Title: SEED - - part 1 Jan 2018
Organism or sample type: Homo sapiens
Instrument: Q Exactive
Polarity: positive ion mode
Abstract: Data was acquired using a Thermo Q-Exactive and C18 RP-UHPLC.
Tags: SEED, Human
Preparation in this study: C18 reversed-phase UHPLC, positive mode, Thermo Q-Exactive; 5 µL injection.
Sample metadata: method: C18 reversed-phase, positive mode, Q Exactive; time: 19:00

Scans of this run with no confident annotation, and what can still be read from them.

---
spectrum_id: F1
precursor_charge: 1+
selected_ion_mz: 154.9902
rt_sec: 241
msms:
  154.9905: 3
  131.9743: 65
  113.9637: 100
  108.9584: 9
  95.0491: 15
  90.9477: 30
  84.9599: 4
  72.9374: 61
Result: Reads as inorganic or metal-containing ion.

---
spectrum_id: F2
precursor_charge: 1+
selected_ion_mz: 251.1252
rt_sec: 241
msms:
  251.1252: 100  # C12H20NaO4+ (precursor)
  233.1517: 3
  59.0527: 2
  59.0496: 10  # C3H7O+
Result: Ion formula probably C12H20NaO4+.
Structure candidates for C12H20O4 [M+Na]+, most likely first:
bis(2-methylpropyl) (E)-but-2-enedioate, CC(C)COC(=O)C=CC(=O)OCC(C)C, p=28%
other, p=72%

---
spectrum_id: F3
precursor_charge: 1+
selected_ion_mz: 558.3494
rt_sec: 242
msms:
  303.1790: 10  # C15H27O6+
  259.1543: 13  # C13H23O5+
  216.1308: 3
  215.1280: 100  # C11H19O4+
  177.1120: 7  # C8H17O4+
  133.0859: 23  # C6H13O3+
  125.0961: 7  # C8H13O+
  103.0390: 7  # C4H7O3+
  97.1013: 3
  89.0597: 42  # C4H9O2+
  87.0441: 8  # C4H7O2+
  73.0288: 7  # C3H5O2+
Result: Ion C25H52NO12+, likely [M+NH4]+ of C25H48O12; structure open.
